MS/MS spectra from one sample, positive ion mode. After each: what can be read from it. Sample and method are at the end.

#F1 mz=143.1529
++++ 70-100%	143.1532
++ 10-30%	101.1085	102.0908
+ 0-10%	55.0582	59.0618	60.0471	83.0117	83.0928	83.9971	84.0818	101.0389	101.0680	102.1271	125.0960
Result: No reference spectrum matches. No formula scored well. Small ions: 102.1271 C6H16N+. Retention time: 5.3 min.

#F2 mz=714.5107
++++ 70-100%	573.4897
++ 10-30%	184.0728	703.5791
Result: Tentative composition C39H73NO8P+. (p = 0.80). Retention time: 5.9 min.
Fragment ions: 573.4897 = C37H65O4+ (loss of C2H8NO4P); 184.0728 = C5H15NO4P+

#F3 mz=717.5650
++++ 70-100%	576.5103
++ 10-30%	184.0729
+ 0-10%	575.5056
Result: A weak lead: PC O-32:2, C40H78NO7P, [M+H]+. The selected precursor is its M+1 isotope peak. (p = 0.69). Retention time: 6.4 min.

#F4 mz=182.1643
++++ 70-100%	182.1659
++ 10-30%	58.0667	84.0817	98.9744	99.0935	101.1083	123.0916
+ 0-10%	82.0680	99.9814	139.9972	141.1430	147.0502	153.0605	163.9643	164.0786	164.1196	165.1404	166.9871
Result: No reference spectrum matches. No formula scored well. Small ions: 123.0916 C7H11N2+, 101.1083 C5H13N2+, 84.0817 C5H10N+. Retention time: 7.9 min.

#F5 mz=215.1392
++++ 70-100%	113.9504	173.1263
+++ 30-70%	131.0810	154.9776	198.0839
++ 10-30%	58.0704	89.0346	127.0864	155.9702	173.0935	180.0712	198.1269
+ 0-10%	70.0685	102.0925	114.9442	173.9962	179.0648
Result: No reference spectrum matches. No formula scored well. Neutral losses: C2H2O to 173.1263. Small ions: 131.0810 C5H11N2O2+. Retention time: 8.0 min.

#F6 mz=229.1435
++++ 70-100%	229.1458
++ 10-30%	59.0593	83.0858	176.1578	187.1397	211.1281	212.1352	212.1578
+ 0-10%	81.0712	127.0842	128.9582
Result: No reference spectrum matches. No formula scored well. Small ions: 83.0858 C6H11+, 59.0593 C2H7N2+. Retention time: 8.0 min.

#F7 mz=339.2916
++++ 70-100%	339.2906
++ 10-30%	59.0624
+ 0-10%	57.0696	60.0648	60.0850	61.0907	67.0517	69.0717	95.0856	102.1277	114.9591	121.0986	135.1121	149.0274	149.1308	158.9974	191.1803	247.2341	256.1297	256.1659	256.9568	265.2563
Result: Tentative composition C21H39O3+. Possibly formed in the source. Retention time: 8.0 min.

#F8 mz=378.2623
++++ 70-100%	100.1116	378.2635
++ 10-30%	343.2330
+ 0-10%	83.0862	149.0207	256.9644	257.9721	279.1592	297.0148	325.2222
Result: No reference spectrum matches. No formula scored well. Small ions: 100.1116 C6H14N+, 83.0862 C6H11+. Retention time: 9.6 min.

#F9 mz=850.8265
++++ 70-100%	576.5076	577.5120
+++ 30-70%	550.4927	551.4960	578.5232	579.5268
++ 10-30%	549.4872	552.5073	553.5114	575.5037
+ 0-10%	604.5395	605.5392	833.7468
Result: Tentative composition C54H108NO5+. The call may need more than this one scan. Retention time: 10.4 min.

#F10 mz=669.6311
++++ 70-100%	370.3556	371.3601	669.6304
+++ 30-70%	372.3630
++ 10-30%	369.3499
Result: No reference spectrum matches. Candidate ion formulas, none certain: C44H81N2O2+ 0.71. If C44H81N2O2+: main product ions: 371.3601 C22H47N2O2+, 369.3499 C27H45+. Retention time: 10.8 min.

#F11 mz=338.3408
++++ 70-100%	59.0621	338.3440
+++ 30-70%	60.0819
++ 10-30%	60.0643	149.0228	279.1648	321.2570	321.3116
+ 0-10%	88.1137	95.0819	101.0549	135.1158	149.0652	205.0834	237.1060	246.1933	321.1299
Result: Tentative composition C22H44NO+. This scan alone may not settle the call. Retention time: 11.2 min.

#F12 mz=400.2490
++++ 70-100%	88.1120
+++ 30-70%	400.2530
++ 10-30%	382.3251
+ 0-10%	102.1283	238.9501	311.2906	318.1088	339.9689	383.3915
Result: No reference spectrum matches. No formula scored well. Small ions: 102.1283 C6H16N+, 88.1120 C5H14N+. Retention time: 11.5 min.

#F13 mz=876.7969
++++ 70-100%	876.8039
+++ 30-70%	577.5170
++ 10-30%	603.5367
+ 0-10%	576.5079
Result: Tentative composition C55H104NO6+. Retention time: 12.4 min.

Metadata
Source: Mus musculus
Run details: treatment: high-fat diet, diet reversed to control; strain: C57BL/6; time: 24 weeks of age; material: plasma
Study: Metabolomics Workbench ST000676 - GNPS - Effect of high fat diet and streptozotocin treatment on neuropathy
